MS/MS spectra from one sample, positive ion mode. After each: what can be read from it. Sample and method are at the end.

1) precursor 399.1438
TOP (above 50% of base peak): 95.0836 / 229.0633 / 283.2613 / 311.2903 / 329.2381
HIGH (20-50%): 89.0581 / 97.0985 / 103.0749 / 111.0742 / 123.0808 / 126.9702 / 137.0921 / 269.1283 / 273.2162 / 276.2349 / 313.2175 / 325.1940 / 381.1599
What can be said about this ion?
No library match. No formula scored well. RT = 21.9 min

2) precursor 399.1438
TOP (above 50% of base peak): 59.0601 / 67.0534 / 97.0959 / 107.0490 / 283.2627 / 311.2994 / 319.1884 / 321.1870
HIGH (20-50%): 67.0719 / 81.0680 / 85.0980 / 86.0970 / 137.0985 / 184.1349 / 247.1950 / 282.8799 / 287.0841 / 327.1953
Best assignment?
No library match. No formula scored well. By mass alone: 86.0970 C5H12N+, 67.0534 C5H7+, 59.0601 C2H7N2+. RT = 21.7 min

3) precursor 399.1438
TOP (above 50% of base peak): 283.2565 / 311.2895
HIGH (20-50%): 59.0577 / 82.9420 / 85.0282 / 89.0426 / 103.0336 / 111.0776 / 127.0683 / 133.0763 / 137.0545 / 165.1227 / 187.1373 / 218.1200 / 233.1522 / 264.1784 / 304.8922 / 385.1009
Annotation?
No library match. No formula scored well. By mass alone: 165.1227 C6H17N2O3+, 85.0282 C4H5O2+. RT = 21.8 min

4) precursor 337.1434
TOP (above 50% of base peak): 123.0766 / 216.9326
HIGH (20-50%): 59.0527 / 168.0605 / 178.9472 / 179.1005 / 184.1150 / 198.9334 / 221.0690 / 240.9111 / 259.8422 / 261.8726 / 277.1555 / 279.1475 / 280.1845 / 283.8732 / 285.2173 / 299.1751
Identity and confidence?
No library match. No formula scored well. RT = 22.1 min

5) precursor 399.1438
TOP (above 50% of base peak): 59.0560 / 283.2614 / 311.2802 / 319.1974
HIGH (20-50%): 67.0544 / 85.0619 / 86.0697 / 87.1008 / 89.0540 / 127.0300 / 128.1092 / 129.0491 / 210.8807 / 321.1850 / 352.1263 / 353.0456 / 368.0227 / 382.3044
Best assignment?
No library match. No formula scored well. By mass alone: 67.0544 C5H7+. RT = 22.0 min

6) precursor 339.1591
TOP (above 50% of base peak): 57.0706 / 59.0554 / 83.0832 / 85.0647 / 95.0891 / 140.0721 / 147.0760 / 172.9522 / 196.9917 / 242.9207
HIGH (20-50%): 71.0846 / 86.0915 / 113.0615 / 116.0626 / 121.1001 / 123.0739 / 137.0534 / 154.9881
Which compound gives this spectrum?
Tentative composition C21H23O4+. Much of the strong signal is not assigned to this ion. RT = 21.5 min

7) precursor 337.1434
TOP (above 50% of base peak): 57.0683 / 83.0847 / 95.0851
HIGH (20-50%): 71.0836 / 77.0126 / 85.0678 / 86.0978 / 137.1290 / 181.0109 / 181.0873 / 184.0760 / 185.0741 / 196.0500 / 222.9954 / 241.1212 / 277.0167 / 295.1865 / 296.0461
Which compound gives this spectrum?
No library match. No formula scored well. By mass alone: 95.0851 C7H11+, 83.0847 C6H11+. RT = 21.2 min

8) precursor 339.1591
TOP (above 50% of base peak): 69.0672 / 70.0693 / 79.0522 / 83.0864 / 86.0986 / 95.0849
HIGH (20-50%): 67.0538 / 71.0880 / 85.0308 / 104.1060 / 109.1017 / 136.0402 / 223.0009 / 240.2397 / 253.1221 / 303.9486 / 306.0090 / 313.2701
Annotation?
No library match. No formula scored well. By mass alone: 109.1017 C8H13+, 104.1060 C5H14NO+, 95.0849 C7H11+, 67.0538 C5H7+. RT = 21.2 min

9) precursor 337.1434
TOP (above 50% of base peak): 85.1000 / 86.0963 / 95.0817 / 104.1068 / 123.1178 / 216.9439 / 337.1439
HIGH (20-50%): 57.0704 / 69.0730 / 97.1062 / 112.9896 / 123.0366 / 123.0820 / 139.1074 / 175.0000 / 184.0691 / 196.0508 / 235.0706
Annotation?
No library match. No formula scored well. By mass alone: 104.1068 C5H14NO+, 86.0963 C5H12N+, 85.1000 C6H13+, 57.0704 C4H9+. RT = 21.2 min

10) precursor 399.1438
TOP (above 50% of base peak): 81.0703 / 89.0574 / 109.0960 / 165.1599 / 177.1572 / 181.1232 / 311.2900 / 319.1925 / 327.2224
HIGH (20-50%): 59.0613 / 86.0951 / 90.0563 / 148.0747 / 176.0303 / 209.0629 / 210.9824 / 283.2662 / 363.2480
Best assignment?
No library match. No formula scored well. By mass alone: 81.0703 C6H9+. RT = 22.0 min

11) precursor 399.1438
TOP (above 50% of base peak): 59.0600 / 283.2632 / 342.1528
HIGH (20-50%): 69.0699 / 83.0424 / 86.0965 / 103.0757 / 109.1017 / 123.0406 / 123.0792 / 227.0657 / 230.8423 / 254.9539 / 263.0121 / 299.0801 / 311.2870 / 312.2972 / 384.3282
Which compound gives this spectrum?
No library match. No formula scored well. By mass alone: 109.1017 C8H13+, 103.0757 C5H11O2+, 86.0965 C5H12N+, 69.0699 C5H9+, 59.0600 C2H7N2+. RT = 22.1 min

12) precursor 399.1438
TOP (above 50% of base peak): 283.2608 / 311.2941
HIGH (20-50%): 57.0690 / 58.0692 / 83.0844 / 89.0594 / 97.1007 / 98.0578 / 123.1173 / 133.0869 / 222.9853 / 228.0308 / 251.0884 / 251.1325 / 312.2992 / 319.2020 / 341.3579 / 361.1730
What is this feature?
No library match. No formula scored well. By mass alone: 123.1173 C9H15+, 97.1007 C7H13+, 89.0594 C4H9O2+, 83.0844 C6H11+, 57.0690 C4H9+. RT = 21.5 min

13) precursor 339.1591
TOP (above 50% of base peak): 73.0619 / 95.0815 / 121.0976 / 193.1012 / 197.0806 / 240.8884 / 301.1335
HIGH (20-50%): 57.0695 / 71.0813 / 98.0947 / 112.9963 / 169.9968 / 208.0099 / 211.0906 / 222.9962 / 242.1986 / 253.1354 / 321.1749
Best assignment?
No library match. No formula scored well. Precursor loses C6H10O4 to 193.1012. By mass alone: 57.0695 C4H9+. RT = 21.6 min

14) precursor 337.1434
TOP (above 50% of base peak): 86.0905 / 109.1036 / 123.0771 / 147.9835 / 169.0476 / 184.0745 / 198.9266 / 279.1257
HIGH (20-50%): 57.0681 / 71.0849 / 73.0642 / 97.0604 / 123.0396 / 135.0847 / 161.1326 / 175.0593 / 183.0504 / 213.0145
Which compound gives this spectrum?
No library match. No formula scored well. By mass alone: 71.0849 C5H11+. RT = 21.5 min

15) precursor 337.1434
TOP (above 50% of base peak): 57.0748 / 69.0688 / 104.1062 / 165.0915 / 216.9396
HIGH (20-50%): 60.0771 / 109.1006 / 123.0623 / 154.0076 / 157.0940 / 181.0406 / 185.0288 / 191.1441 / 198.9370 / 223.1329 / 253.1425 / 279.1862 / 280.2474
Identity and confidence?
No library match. No formula scored well. By mass alone: 165.0915 C10H13O2+, 109.1006 C8H13+, 104.1062 C5H14NO+, 69.0688 C5H9+. RT = 21.5 min

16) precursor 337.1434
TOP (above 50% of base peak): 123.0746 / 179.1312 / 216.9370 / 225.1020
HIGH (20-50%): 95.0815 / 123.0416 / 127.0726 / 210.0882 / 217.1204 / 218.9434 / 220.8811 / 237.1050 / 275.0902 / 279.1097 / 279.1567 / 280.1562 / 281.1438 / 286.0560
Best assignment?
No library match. No formula scored well. RT = 22.0 min

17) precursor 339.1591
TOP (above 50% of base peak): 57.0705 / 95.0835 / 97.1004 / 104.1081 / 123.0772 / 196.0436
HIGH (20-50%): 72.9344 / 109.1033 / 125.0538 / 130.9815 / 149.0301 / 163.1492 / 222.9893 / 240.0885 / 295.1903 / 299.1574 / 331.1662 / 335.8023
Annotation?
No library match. No formula scored well. By mass alone: 97.1004 C7H13+, 57.0705 C4H9+. RT = 21.2 min

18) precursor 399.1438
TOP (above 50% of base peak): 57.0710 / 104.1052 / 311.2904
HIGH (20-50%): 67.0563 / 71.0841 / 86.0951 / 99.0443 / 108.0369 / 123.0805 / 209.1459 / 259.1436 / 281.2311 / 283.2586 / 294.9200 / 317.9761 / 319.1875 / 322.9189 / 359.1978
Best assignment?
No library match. No formula scored well. Precursor loses SO3 to 319.1875. By mass alone: 99.0443 C5H7O2+. RT = 21.3 min

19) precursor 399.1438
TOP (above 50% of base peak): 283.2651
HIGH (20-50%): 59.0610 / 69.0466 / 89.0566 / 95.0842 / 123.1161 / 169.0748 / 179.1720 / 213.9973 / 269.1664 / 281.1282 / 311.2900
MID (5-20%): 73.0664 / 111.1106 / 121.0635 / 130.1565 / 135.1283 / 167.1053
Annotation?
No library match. No formula scored well. By mass alone: 123.1161 C9H15+, 59.0610 C2H7N2+. RT = 21.7 min

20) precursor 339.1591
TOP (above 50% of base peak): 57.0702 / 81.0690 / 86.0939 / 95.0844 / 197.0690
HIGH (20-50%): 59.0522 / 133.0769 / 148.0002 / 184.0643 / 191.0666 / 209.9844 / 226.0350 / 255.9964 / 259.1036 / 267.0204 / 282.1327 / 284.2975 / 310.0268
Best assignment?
Tentative composition C21H23O4+. Much of the strong signal is not assigned to this ion. RT = 21.3 min

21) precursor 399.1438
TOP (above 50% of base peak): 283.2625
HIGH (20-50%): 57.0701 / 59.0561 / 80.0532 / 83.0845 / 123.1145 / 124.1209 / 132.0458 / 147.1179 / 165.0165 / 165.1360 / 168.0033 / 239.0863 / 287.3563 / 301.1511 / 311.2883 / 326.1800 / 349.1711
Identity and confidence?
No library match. No formula scored well. By mass alone: 83.0845 C6H11+, 57.0701 C4H9+. RT = 21.8 min

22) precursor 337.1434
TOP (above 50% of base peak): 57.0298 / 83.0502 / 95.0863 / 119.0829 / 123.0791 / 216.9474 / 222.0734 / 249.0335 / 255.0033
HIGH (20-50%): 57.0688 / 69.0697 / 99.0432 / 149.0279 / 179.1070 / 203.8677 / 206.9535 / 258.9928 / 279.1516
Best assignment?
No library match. No formula scored well. By mass alone: 69.0697 C5H9+, 57.0688 C4H9+. RT = 21.7 min

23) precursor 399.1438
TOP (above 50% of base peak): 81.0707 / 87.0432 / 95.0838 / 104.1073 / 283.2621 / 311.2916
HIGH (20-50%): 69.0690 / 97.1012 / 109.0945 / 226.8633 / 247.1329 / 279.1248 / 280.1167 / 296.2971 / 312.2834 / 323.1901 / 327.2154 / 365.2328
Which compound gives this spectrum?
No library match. No formula scored well. By mass alone: 104.1073 C5H14NO+, 97.1012 C7H13+, 87.0432 C4H7O2+, 69.0690 C5H9+. RT = 21.4 min

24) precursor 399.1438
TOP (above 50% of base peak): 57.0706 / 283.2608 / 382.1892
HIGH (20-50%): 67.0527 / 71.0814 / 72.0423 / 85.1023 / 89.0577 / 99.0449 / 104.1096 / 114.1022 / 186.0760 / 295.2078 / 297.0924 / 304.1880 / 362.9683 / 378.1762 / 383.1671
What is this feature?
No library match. No formula scored well. By mass alone: 57.0706 C4H9+. RT = 21.3 min

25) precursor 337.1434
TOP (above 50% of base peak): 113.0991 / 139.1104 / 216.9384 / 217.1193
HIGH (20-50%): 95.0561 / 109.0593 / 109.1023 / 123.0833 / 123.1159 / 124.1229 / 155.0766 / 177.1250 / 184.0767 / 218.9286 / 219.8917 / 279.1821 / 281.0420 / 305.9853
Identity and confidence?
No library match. No formula scored well. By mass alone: 123.1159 C9H15+. RT = 21.6 min

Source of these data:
Species: Homo sapiens
MS platform: 6520 Quadrupole Time-of-Flight LC/MS
Preparation in this study: Curcumin incubated with human liver microsomes in vitro; analysed by LC-QTOF MS on an Agilent 6520.
Study design: In vitro metabolism of curcumin by human liver microsomes, analysed by LC-MS to detect curcumin metabolites.
Material: human liver microsomes
Setting: in vitro incubation
Treatment: curcumin
Data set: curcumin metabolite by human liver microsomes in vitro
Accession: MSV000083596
